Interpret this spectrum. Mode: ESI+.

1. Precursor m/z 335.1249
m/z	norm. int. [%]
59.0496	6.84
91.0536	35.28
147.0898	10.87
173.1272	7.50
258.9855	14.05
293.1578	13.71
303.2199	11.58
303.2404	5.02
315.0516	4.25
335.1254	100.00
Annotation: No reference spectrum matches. No confident formula. By mass alone: 91.0536 C7H7+, 59.0496 C3H7O+. Often a marker: 91.0536 (benzyl or tropylium); isomers are possible.

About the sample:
Organism or sample type: Homo sapiens
MS platform: 6545 Q-TOF LC/MS
Study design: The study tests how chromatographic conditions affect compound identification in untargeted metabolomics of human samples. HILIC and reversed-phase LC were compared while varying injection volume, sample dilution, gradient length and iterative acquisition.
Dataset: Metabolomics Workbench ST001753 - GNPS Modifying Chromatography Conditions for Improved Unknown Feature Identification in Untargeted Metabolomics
